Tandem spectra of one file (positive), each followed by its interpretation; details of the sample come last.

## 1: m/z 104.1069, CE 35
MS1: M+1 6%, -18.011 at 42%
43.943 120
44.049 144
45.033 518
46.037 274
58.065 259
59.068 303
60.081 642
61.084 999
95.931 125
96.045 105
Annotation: [M]+ of C5H14NO: Choline, C[N+](C)(C)CCO. Some main peaks are unassigned, so the spectrum may be mixed. Observed at 363 s.

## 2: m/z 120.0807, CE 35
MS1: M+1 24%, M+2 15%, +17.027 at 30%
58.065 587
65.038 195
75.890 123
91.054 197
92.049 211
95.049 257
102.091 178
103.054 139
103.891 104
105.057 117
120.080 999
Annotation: Mass differences fit NH3 to 103.054, C2H4 to 92.049. By mass alone: 103.054 C8H7+, 92.049 C6H6N+, 91.054 C7H7+, 65.038 C5H5+. Formula: undetermined. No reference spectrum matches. Observed at 355 s.

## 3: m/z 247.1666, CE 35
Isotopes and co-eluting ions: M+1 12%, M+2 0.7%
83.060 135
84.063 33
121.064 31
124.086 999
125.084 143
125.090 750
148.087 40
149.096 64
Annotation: Ion formula C12H19N6+; adduct and structure open. This scan alone may not settle the call. (p = 0.97). Observed at 352 s.
Annotated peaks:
  83.060: C4H7N2+
  124.086: C6H10N3+
  148.087: C8H10N3+ loss of C4H9N3

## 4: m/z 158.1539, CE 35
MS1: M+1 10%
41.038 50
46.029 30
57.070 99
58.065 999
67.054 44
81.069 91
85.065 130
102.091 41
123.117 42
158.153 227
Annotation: Likely 2,2,6,6-Tetramethyl-4-piperidinol, CC1(C)CC(O)CC(C)(C)N1 (C9H19NO, [M+H]+). (p = 0.75). Observed at 358 s.
Annotated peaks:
  41.038: C3H5+
  57.070: C4H9+
  58.065: C3H8N+
  67.054: C5H7+ loss of C4H13NO
  81.069: C6H9+ loss of C3H11NO
  85.065: C5H9O+ loss of C4H11N
  102.091: C5H12NO+ loss of C4H8
  123.117: C9H15+ loss of H2O + NH3
  158.153: precursor
Chance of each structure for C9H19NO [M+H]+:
  2,2,6,6-Tetramethyl-4-piperidinol, CC1(C)CC(O)CC(C)(C)N1: 0.75
  none of these: 0.25

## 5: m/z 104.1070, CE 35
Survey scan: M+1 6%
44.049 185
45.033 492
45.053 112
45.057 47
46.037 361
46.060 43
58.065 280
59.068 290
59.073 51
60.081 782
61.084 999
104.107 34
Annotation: Ion formula C5H14NO+; adduct and structure open. May be an in-source fragment. Some main peaks are unassigned, so the spectrum may be mixed. Observed at 357 s.

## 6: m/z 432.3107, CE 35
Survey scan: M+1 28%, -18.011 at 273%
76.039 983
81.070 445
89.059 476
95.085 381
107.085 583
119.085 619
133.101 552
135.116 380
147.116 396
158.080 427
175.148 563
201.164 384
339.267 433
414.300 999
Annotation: Likely Glycoursodeoxycholic acid, CC(CCC(=O)NCC(=O)O)C1CCC2C3C(O)CC4CC(O)CCC4(C)C3CCC12C or a close isomer (C26H43NO5, [M+H-H2O]+). (p = 0.84). Observed at 353 s.
Annotated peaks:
  76.039: C2H6NO2+
  81.070: C6H9+
  95.085: C7H11+
  107.085: C8H11+
  119.085: C9H11+
  133.101: C10H13+
  135.116: C10H15+
  147.116: C11H15+
  158.080: C7H12NO3+
  175.148: C13H19+
  201.164: C15H21+
  339.267: C24H35O+ loss of C2H7NO3
  414.300: C26H40NO3+ loss of H2O
Chance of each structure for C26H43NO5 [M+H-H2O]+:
  Glycohyodeoxycholic acid, CC(CCC(=O)NCC(=O)O)C1CCC2C3CC(O)C4CC(O)CCC4(C)C3CCC12C: 0.10
  Glycoursodeoxycholic acid, CC(CCC(=O)NCC(=O)O)C1CCC2C3C(O)CC4CC(O)CCC4(C)C3CCC12C: 0.08
  none of these: 0.82

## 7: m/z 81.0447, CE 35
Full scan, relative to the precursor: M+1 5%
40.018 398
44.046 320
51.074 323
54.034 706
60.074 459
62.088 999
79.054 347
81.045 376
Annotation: Ion formula probably C4H5N2+. May be an in-source fragment. Some main peaks are unassigned, so the spectrum may be mixed. Observed at 353 s.

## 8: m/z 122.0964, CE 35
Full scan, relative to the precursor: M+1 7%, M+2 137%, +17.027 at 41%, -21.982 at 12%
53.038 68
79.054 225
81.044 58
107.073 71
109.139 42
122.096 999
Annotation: Ion C8H12N+, likely [M+H]+ of C8H11N; structure open. (p = 0.87). Observed at 365 s.
Annotated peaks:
  53.038: C4H5+ loss of C4H7N
  79.054: C6H7+ loss of C2H5N
  107.073: C7H9N+•
  122.096: precursor
Chance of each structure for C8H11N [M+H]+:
  2,4,6-Trimethylpyridine, Cc1cc(C)nc(C)c1: 0.30
  2,4-Dimethylaniline, Cc1ccc(N)c(C)c1: 0.17
  2,5-Xylidine, Cc1ccc(C)c(N)c1: 0.11
  none of these: 0.42

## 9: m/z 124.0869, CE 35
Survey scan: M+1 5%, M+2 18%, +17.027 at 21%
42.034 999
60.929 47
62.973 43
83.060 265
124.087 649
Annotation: [M+H]+ of C6H9N3; a weak lead is 3,3'-Iminobispropanenitrile, N#CCCNCCC#N or something close to it. Class: Organonitrogen compounds. (p = 0.57). Observed at 363 s.
Annotated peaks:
  42.034: C2H4N+ loss of C4H6N2
  83.060: C4H7N2+ loss of C2H3N
  124.087: precursor
Chance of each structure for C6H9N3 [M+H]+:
  3,3'-Iminobispropanenitrile, N#CCCNCCC#N: 0.34
  2,5-dimethylpyrimidin-4-amine, Cc1ncc(C)c(N)n1: 0.14
  none of these: 0.52

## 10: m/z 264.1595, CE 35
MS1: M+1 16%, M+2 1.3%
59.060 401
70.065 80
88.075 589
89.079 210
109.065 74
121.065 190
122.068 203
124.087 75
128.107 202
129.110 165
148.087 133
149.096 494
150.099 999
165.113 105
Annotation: Ion C15H22NO3+, likely [M+H]+ of C15H21NO3; structure open. Some main peaks are unassigned, so the spectrum may be mixed. Observed at 352 s.

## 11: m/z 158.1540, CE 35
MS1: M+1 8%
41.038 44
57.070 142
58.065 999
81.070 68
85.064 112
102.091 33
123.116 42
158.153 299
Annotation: Likely 2,2,6,6-Tetramethyl-4-piperidinol, CC1(C)CC(O)CC(C)(C)N1 (C9H19NO, [M+H]+). (p = 0.75). Observed at 354 s.
Annotated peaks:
  41.038: C3H5+
  57.070: C4H9+
  58.065: C3H8N+
  81.070: C6H9+ loss of C3H11NO
  85.064: C5H9O+ loss of C4H11N
  123.116: C9H15+ loss of H2O + NH3
  158.153: precursor
Chance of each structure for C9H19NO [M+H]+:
  2,2,6,6-Tetramethyl-4-piperidinol, CC1(C)CC(O)CC(C)(C)N1: 0.75
  none of these: 0.25

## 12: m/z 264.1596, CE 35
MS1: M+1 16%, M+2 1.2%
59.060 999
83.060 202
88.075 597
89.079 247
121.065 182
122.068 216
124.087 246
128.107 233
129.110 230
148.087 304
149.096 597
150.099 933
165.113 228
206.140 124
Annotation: Ion formula probably C15H22NO3+. Some main peaks are unassigned, so the spectrum may be mixed. Observed at 357 s.

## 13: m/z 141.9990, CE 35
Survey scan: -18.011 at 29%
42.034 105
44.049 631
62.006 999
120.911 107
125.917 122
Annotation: Ion formula probably C2H8NO2S2+. (p = 0.68). Observed at 359 s.
Annotated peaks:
  42.034: C2H4N+ loss of H4O2S2
  44.049: C2H6N+ loss of H2O2S2
  62.006: CH4NS+ loss of CH4O2S
Chance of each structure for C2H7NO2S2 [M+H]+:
  Thiotaurine, NCCS(=O)(O)=S: 0.08
  CNSS(C)(=O)=O (in silico): 0.05
  none of these: 0.87

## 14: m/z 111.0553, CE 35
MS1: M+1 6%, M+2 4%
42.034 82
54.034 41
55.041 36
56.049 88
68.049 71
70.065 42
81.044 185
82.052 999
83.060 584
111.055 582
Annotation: Tentatively Imidazole-4-acetaldehyde, O=CCc1c[nH]cn1 (C5H6N2O, [M+H]+). Class: Azoles. (p = 0.61). Observed at 360 s.
Annotated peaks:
  42.034: C2H4N+ loss of C3H3NO
  54.034: C3H4N+ loss of C2H3NO
  56.049: C3H6N+ loss of C2HNO
  68.049: C4H6N+ loss of HNCO
  81.044: C4H5N2+ loss of CH2O
  83.060: C4H7N2+ loss of CO
  111.055: precursor
Chance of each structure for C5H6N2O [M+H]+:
  Imidazole-4-acetaldehyde, O=CCc1c[nH]cn1: 0.61
  none of these: 0.39

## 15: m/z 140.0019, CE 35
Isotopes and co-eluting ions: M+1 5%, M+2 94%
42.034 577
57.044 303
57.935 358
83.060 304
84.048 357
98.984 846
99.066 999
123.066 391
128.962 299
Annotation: Likely inorganic or metal-containing ion. This scan alone may not settle the call. (p = 0.78). Observed at 354 s.

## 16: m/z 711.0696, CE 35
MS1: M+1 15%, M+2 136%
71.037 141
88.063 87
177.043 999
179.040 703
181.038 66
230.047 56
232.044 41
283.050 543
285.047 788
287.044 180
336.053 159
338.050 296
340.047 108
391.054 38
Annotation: Formula: undetermined. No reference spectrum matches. Observed at 356 s.

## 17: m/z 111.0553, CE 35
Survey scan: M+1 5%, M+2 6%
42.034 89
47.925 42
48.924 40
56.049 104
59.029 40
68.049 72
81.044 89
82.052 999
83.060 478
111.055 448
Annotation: Tentatively Imidazole-4-acetaldehyde, O=CCc1c[nH]cn1 (C5H6N2O, [M+H]+). Class: Azoles. (p = 0.60). Observed at 365 s.
Annotated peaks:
  42.034: C2H4N+ loss of C3H3NO
  56.049: C3H6N+ loss of C2HNO
  68.049: C4H6N+ loss of HNCO
  81.044: C4H5N2+ loss of CH2O
  83.060: C4H7N2+ loss of CO
  111.055: precursor
Chance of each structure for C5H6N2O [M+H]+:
  Imidazole-4-acetaldehyde, O=CCc1c[nH]cn1: 0.60
  none of these: 0.40

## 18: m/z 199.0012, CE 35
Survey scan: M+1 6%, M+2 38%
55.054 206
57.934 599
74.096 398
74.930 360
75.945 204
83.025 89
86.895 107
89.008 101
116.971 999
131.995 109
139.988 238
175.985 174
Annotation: Likely inorganic or metal-containing ion. (p = 0.80). Observed at 352 s.

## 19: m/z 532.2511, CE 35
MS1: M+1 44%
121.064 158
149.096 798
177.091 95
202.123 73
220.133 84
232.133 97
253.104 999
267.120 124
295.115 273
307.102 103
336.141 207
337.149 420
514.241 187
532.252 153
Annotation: By mass alone: 149.096 C10H13O+, 121.064 C8H9O+. Formula: undetermined. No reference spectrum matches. Observed at 357 s.

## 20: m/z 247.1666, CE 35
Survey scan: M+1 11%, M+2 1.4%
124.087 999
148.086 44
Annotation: Ion formula probably C12H19N6+. (p = 0.74). Observed at 357 s.
Annotated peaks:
  124.087: C6H10N3+
  148.086: C8H10N3+ loss of C4H9N3

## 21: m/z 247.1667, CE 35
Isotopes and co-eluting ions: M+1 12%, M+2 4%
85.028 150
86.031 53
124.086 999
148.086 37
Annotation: Ion formula probably C12H19N6+. (p = 0.74). Observed at 361 s.
Annotated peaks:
  124.086: C6H10N3+

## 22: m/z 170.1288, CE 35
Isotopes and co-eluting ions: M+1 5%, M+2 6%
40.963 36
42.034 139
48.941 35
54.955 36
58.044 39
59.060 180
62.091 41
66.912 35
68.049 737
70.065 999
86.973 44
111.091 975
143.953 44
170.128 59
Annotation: Ion C8H16N3O+, likely [M+H]+ of C8H15N3O; structure open. (p = 0.84). Observed at 359 s.
Annotated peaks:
  42.034: C2H4N+
  59.060: C2H7N2+
  68.049: C4H6N+
  70.065: C4H8N+
  111.091: C6H11N2+ loss of C2H5NO
  170.128: precursor

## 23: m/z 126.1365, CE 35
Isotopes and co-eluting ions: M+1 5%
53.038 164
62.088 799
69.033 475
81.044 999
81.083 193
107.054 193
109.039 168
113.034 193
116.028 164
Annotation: Formula: undetermined. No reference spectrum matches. Observed at 353 s.

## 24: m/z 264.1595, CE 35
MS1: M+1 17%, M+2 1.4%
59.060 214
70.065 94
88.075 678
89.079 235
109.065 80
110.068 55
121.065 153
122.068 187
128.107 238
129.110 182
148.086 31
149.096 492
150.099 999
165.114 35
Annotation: Ion C15H22NO3+, likely [M+H]+ of C15H21NO3; structure open. Some main peaks are unassigned, so the spectrum may be mixed. Observed at 363 s.

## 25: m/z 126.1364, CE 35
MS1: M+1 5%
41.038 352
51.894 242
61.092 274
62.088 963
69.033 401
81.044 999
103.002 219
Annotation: Formula: undetermined. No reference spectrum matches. Observed at 363 s.

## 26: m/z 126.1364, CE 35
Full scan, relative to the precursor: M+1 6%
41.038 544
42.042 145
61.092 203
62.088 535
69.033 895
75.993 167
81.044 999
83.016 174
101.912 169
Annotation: Formula: undetermined. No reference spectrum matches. Observed at 358 s.

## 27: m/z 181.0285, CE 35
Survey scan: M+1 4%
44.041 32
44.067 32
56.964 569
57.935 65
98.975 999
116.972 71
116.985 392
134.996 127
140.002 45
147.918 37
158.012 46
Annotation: Likely inorganic or metal-containing ion. (p = 0.80). Observed at 353 s.

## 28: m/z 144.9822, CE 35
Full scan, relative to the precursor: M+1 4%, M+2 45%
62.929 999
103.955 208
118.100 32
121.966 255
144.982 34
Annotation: Likely inorganic or metal-containing ion. (p = 0.80). Observed at 362 s.

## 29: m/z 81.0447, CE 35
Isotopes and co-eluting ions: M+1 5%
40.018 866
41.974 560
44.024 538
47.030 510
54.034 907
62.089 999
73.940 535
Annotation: Ion formula probably C4H5N2+. May be an in-source fragment. Some main peaks are unassigned, so the spectrum may be mixed. Observed at 362 s.

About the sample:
Organism: Homo sapiens
Instrument: Thermo Orbitrap Fusion Lumos Tribrid
Sample metadata: treatment: CD19 CAR T cell therapy; clinical group: leukemia, short-term responder to CD19 CAR T therapy; time: day 28 after CAR T infusion; material: bone marrow serum; method: HILIC positive; outcome: Short term responders
Study: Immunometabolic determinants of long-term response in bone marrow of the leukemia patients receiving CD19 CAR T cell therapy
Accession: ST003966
